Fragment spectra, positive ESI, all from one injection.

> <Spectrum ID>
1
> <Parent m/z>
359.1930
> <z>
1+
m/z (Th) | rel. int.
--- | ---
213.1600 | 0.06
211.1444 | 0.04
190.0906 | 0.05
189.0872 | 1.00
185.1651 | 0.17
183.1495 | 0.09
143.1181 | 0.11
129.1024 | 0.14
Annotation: Ranked ion formulas (unconfirmed): C15H27N4O6+ (93% of fragment height). The first would be C15H26N4O6 as [M+H]+. Assuming C15H27N4O6+: fragment formulas: 213.1600 C11H21N2O2+, 189.0872 C7H13N2O4+, 185.1651 C10H21N2O+, 183.1495 C10H19N2O+, 143.1181 C7H15N2O+. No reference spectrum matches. Retention time: 0.6 min.

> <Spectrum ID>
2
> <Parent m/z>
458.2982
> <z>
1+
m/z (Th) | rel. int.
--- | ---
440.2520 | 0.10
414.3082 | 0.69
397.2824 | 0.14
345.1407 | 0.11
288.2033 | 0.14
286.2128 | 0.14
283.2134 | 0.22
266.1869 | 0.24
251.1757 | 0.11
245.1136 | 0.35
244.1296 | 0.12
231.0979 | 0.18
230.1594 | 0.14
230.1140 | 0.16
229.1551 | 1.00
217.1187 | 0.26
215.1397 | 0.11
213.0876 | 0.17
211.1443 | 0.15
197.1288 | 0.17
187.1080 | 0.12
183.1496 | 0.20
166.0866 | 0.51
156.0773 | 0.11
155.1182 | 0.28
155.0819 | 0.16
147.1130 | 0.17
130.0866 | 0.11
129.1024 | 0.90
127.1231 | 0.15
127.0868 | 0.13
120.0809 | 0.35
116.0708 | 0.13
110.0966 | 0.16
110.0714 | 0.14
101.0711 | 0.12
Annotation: Tentative composition C21H40N5O6+. The call may need more than this one scan. Retention time: 0.6 min.
Annotated peaks: 101.0711 C4H9N2O+; 110.0714 C5H8N3+; 110.0966 C7H12N+; 116.0708 C5H10NO2+; 127.0868 C6H11N2O+; 127.1231 C7H15N2+; 130.0866 C6H12NO2+; 147.1130 C6H15N2O2+; 155.0819 C7H11N2O2+; 155.1182 C8H15N2O+; 156.0773 C6H10N3O2+; 166.0866 C9H12NO2+; 183.1496 C10H19N2O+; 187.1080 C8H15N2O3+; 197.1288 C10H17N2O2+; 211.1443 C11H19N2O2+; 213.0876 C9H13N2O4+; 215.1397 C10H19N2O3+; 217.1187 C9H17N2O4+; 229.1551 C11H21N2O3+; 230.1140 C9H16N3O4+; 231.0979 C9H15N2O5+; 244.1296 C10H18N3O4+; 245.1136 C10H17N2O5+; 251.1757 C14H23N2O2+; 266.1869 C14H24N3O2+; 283.2134 C14H27N4O2+; 286.2128 C14H28N3O3+; 288.2033 C12H26N5O3+; 397.2824 C20H37N4O4+; 414.3082 C20H40N5O4+

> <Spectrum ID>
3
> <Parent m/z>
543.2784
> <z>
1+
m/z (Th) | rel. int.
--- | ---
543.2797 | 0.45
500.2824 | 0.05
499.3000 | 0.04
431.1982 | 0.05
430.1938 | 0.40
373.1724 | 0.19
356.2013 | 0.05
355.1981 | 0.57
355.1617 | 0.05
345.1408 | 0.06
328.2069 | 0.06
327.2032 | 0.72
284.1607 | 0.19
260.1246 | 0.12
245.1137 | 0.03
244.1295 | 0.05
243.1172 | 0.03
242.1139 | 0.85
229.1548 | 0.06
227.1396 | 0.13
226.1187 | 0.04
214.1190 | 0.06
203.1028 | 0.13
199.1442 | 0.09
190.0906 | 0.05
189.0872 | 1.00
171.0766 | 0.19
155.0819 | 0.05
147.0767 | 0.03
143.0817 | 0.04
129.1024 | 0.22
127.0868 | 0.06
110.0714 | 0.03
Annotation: Small ions: 171.0766 C7H11N2O3+, 127.0868 C6H11N2O+. No confident formula. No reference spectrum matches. Retention time: 0.6 min.

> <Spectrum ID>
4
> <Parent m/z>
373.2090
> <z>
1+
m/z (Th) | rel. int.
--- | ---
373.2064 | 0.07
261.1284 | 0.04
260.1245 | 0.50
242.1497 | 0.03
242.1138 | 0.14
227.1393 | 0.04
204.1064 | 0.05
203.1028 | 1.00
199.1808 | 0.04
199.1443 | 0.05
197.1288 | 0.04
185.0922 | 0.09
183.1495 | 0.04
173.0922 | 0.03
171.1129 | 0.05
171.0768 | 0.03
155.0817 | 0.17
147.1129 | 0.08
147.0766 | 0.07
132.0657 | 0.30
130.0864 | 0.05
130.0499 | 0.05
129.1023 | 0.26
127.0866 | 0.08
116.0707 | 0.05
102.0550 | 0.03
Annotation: Likely formula C16H28N4O6 ([M+H]+, ion C16H29N4O6+). Retention time: 0.7 min.
Annotated peaks: 116.0707 C5H10NO2+; 127.0866 C6H11N2O+; 130.0499 C5H8NO3+; 130.0864 C6H12NO2+; 132.0657 C5H10NO3+; 147.0766 C5H11N2O3+; 147.1129 C6H15N2O2+; 155.0817 C7H11N2O2+; 171.1129 C8H15N2O2+; 185.0922 C8H13N2O3+; 197.1288 C10H17N2O2+; 199.1443 C10H19N2O2+; 203.1028 C8H15N2O4+; 242.1138 C10H16N3O4+; 260.1245 C10H18N3O5+; 373.2064 C16H29N4O6+ precursor

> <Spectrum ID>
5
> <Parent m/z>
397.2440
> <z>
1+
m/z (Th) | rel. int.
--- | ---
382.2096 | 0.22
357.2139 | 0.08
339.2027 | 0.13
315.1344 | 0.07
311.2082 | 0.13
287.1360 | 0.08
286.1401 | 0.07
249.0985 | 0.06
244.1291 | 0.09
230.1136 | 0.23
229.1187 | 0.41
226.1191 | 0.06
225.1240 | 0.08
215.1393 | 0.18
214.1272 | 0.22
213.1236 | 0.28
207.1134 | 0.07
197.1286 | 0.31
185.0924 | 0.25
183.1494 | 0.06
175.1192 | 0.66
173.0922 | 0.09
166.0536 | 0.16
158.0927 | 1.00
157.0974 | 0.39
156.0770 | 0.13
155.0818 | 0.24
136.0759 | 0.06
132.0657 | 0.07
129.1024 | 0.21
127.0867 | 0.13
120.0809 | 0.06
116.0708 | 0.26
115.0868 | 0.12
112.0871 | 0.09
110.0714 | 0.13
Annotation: Small ions: 173.0922 C7H13N2O3+, 158.0927 C6H12N3O2+, 157.0974 C7H13N2O2+, 156.0770 C6H10N3O2+, 155.0818 C7H11N2O2+, 136.0759 C8H10NO+, 132.0657 C5H10NO3+, 127.0867 C6H11N2O+, 116.0708 C5H10NO2+, 115.0868 C5H11N2O+, 112.0871 C5H10N3+, 110.0714 C5H8N3+. Ranked ion formulas (unconfirmed): C19H33N4O5+ (87% of fragment height). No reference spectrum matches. Retention time: 0.8 min.

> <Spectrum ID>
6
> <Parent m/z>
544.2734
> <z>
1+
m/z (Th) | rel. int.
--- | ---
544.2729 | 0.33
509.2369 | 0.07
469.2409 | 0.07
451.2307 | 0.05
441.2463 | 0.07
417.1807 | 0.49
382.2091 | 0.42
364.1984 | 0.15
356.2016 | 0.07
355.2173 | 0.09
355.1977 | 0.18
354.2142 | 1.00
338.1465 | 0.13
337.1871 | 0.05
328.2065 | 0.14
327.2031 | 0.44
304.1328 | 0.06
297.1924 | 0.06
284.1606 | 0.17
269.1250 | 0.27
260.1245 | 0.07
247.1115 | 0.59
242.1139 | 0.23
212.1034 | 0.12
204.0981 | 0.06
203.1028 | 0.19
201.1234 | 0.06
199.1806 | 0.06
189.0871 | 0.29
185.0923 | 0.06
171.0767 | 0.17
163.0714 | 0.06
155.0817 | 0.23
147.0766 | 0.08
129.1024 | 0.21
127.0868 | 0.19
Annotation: Tentative composition C22H38N7O9+. Retention time: 0.9 min.
Annotated peaks: 127.0868 C6H11N2O+; 147.0766 C5H11N2O3+; 155.0817 C7H11N2O2+; 163.0714 C5H11N2O4+; 171.0767 C7H11N2O3+; 185.0923 C8H13N2O3+; 189.0871 C7H13N2O4+; 199.1806 C11H23N2O+; 201.1234 C9H17N2O3+; 203.1028 C8H15N2O4+; 204.0981 C7H14N3O4+; 212.1034 C9H14N3O3+; 242.1139 C10H16N3O4+; 260.1245 C10H18N3O5+; 269.1250 C11H17N4O4+; 284.1606 C13H22N3O4+; 297.1924 C14H25N4O3+; 327.2031 C15H27N4O4+; 338.1465 C14H20N5O5+; 354.2142 C16H28N5O4+; 364.1984 C17H26N5O4+; 382.2091 C17H28N5O5+; 441.2463 C19H33N6O6+; 451.2307 C20H31N6O6+; 469.2409 C20H33N6O7+; 509.2369 C22H33N6O8+; 544.2729 C22H38N7O9+ precursor

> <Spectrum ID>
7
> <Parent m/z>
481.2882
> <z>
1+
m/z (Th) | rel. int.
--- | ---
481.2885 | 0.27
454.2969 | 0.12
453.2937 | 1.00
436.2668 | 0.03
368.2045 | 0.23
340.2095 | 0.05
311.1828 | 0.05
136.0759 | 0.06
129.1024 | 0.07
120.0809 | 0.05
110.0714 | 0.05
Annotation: Neutral losses: CO to 453.2937. Small ions: 136.0759 C8H10NO+. Ranked ion formulas (unconfirmed): C23H42N2NaO7+ (83% of fragment height); C20H41N4O9+ (90% of fragment height). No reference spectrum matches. Retention time: 1.1 min.

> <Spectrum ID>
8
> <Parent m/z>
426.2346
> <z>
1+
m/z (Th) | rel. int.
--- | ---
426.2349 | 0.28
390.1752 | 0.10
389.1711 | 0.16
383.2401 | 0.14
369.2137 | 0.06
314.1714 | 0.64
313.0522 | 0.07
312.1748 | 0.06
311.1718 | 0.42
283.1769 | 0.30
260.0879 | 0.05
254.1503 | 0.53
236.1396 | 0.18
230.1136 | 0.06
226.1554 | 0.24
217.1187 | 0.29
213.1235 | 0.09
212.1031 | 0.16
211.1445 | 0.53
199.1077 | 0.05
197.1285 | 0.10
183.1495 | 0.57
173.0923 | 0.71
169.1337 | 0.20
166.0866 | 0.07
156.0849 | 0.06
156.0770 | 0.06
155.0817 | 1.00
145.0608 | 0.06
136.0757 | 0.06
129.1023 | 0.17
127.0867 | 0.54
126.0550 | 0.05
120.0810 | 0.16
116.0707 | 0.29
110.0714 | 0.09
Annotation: [M+H]+ of C19H31N5O6; a weak lead is CC(C)C(NC(=O)C1CCCN1C(=O)CN)C(=O)NCC(=O)N1CCCC1C(=O)O or something close to it. Class: Polypeptides. Retention time: 1.1 min.
Ranked candidates for C19H31N5O6 [M+H]+: 0.69 CC(C)C(NC(=O)C1CCCN1C(=O)CN)C(=O)NCC(=O)N1CCCC1C(=O)O; 0.31 something else
Annotated peaks: 110.0714 C5H8N3+; 116.0707 C5H10NO2+; 126.0550 C6H8NO2+; 127.0867 C6H11N2O+; 136.0757 C8H10NO+; 145.0608 C5H9N2O3+; 155.0817 C7H11N2O2+; 156.0770 C6H10N3O2+; 166.0866 C9H12NO2+; 169.1337 C9H17N2O+; 173.0923 C7H13N2O3+; 183.1495 C10H19N2O+; 197.1285 C10H17N2O2+; 199.1077 C9H15N2O3+; 211.1445 C11H19N2O2+; 212.1031 C9H14N3O3+; 213.1235 C10H17N2O3+; 217.1187 C9H17N2O4+; 226.1554 C11H20N3O2+; 230.1136 C9H16N3O4+; 236.1396 C12H18N3O2+; 254.1503 C12H20N3O3+; 260.0879 C9H14N3O6+; 283.1769 C13H23N4O3+; 311.1718 C14H23N4O4+; 314.1714 C14H24N3O5+; 369.2137 C17H29N4O5+; 426.2349 C19H32N5O6+ precursor

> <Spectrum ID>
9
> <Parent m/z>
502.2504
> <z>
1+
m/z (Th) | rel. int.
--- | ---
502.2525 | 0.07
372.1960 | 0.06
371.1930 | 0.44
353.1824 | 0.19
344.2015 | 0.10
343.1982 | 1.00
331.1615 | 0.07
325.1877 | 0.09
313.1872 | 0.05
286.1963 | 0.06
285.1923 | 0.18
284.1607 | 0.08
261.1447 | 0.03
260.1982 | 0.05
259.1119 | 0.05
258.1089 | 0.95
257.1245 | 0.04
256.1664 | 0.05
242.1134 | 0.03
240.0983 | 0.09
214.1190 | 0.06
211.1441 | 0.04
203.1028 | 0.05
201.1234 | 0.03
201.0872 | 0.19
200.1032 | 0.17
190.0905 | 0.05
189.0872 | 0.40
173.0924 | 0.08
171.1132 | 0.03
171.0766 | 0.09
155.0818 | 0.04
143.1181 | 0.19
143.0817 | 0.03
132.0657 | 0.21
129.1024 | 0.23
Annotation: Likely formula C21H35N5O9 ([M+H]+, ion C21H36N5O9+). Retention time: 1.2 min.
Annotated peaks: 132.0657 C5H10NO3+; 143.1181 C7H15N2O+; 155.0818 C7H11N2O2+; 171.0766 C7H11N2O3+; 173.0924 C7H13N2O3+; 189.0872 C7H13N2O4+; 200.1032 C8H14N3O3+; 201.0872 C8H13N2O4+; 203.1028 C8H15N2O4+; 214.1190 C9H16N3O3+; 240.0983 C10H14N3O4+; 256.1664 C12H22N3O3+; 258.1089 C10H16N3O5+; 284.1607 C13H22N3O4+; 285.1923 C13H25N4O3+; 325.1877 C15H25N4O4+; 331.1615 C13H23N4O6+; 343.1982 C15H27N4O5+; 353.1824 C16H25N4O5+; 371.1930 C16H27N4O6+; 502.2525 C21H36N5O9+ precursor

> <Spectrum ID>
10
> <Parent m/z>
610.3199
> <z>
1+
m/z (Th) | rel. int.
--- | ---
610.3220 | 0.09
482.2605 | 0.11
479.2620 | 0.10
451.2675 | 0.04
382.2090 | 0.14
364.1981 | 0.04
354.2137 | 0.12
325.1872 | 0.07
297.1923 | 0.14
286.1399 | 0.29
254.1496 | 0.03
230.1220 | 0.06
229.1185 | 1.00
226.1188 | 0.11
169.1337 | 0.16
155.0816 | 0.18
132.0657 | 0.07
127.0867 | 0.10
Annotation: Likely formula C27H43N7O9 ([M+H]+, ion C27H44N7O9+). Retention time: 1.4 min.
Annotated peaks: 127.0867 C6H11N2O+; 132.0657 C5H10NO3+; 155.0816 C7H11N2O2+; 169.1337 C9H17N2O+; 226.1188 C10H16N3O3+; 229.1185 C10H17N2O4+; 286.1399 C12H20N3O5+; 479.2620 C22H35N6O6+; 482.2605 C22H36N5O7+; 610.3220 C27H44N7O9+ precursor

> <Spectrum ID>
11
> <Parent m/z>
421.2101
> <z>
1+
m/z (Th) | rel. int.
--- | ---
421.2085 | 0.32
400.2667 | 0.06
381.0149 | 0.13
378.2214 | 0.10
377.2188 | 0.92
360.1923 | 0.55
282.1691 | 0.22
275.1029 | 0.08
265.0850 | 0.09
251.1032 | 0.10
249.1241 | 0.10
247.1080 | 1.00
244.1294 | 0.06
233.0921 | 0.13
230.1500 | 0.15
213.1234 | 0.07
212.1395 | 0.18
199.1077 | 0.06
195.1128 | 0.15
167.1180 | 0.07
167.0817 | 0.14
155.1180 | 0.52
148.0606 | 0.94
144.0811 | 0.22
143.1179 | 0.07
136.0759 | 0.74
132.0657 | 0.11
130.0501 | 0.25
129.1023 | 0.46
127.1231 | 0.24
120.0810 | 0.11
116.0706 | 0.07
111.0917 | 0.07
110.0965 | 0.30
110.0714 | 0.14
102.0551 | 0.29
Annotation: Small ions: 167.1180 C9H15N2O+, 167.0817 C8H11N2O2+, 155.1180 C8H15N2O+, 148.0606 C5H10NO4+, 144.0811 C10H10N+, 143.1179 C7H15N2O+, 136.0759 C8H10NO+, 132.0657 C5H10NO3+, 130.0501 C5H8NO3+, 127.1231 C7H15N2+, 116.0706 C5H10NO2+, 111.0917 C6H11N2+, 110.0965 C7H12N+, 110.0714 C5H8N3+, 102.0551 C4H8NO2+. No confident formula. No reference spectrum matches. Retention time: 1.4 min.

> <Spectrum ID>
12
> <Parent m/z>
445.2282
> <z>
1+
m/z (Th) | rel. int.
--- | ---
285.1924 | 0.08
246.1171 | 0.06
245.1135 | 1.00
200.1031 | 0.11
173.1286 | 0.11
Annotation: Likely formula C19H32N4O8 ([M+H]+, ion C19H33N4O8+). Retention time: 1.5 min.
Annotated peaks: 173.1286 C8H17N2O2+; 200.1031 C8H14N3O3+; 245.1135 C10H17N2O5+; 285.1924 C13H25N4O3+

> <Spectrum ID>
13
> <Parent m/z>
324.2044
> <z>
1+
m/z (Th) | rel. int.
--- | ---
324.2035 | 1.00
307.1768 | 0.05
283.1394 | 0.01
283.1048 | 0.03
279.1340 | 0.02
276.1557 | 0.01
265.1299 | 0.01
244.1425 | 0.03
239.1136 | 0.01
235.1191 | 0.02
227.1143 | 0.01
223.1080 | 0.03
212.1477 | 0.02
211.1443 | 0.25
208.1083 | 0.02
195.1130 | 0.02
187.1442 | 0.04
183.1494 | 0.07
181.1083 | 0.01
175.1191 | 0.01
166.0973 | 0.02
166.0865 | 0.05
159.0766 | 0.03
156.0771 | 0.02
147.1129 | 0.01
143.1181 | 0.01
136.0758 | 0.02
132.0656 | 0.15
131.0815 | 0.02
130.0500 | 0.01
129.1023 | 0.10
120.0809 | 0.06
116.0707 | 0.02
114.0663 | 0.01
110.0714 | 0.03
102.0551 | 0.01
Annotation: Neutral losses: NH3 to 307.1768. Small ions: 166.0973 C8H12N3O+, 159.0766 C6H11N2O3+, 156.0771 C6H10N3O2+, 147.1129 C6H15N2O2+, 136.0758 C8H10NO+, 132.0656 C5H10NO3+, 131.0815 C5H11N2O2+, 116.0707 C5H10NO2+, 110.0714 C5H8N3+. Ranked ion formulas (unconfirmed): C15H26N5O3+ (86% of fragment height). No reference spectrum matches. Retention time: 1.5 min.

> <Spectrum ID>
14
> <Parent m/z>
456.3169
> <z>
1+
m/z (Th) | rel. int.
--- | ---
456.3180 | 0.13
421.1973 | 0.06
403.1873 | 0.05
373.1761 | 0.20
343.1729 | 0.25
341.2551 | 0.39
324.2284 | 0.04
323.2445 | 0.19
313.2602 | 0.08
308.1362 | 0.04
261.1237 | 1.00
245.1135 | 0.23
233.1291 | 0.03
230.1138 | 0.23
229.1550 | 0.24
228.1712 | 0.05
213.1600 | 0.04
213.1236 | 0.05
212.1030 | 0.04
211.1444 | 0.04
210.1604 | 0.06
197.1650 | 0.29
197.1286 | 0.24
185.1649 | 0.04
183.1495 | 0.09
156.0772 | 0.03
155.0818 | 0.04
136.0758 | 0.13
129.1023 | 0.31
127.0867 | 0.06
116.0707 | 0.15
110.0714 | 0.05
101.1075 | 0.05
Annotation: Small ions: 136.0758 C8H10NO+, 127.0867 C6H11N2O+, 116.0707 C5H10NO2+. No confident formula. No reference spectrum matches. Retention time: 1.6 min.

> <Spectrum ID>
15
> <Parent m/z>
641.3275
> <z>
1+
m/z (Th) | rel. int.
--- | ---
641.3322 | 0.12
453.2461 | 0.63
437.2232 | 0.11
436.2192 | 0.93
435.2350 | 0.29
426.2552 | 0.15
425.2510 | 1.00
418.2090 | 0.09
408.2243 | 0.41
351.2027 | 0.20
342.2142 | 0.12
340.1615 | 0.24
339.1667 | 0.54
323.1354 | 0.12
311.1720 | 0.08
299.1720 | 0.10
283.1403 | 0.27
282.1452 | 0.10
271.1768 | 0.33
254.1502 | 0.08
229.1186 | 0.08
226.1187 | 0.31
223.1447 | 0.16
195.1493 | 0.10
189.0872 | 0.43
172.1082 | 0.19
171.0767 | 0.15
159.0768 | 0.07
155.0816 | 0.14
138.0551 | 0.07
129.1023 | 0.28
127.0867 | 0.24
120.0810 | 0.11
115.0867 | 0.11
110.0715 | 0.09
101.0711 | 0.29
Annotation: Small ions: 172.1082 C7H14N3O2+, 171.0767 C7H11N2O3+, 159.0768 C6H11N2O3+, 155.0816 C7H11N2O2+, 138.0551 C7H8NO2+, 127.0867 C6H11N2O+, 115.0867 C5H11N2O+, 110.0715 C5H8N3+, 101.0711 C4H9N2O+. No confident formula. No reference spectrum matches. Retention time: 1.6 min.

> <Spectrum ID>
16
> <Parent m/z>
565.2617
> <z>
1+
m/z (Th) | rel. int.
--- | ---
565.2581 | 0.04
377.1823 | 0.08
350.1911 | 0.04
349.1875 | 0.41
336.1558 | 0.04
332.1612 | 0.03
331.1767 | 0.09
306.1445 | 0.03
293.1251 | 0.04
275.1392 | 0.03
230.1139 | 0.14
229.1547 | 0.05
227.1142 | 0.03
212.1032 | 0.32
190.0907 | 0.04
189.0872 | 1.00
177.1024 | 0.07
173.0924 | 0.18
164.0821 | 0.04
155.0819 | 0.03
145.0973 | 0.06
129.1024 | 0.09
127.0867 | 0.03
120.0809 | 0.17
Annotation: Likely formula C23H38N6O9 ([M+Na]+, ion C23H38N6NaO9+). Another ion of the same compound would help confirm this. Retention time: 1.6 min.
Annotated peaks: 145.0973 C6H13N2O2+; 164.0821 C8H10N3O+; 173.0924 C7H13N2O3+; 177.1024 C10H13N2O+; 189.0872 C7H13N2O4+; 212.1032 C9H14N3O3+; 229.1547 C11H21N2O3+; 230.1139 C9H16N3O4+; 293.1251 C13H17N4O4+; 349.1875 C17H25N4O4+; 565.2581 C23H38N6NaO9+ precursor

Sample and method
Species: Bacillus sp. OK077
Mass spectrometer: Q Exactive
Preparation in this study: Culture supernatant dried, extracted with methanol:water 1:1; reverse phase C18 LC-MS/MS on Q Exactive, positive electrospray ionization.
Extract: methanol-water (1:1)
Material: culture supernatant
Medium: R2A
Strain: Bacillus sp. OK077
Method: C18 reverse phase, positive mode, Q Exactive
Title: Populus trees 153 microbial isolates
Keywords: Populus tree, Plant-microbiome
Accession: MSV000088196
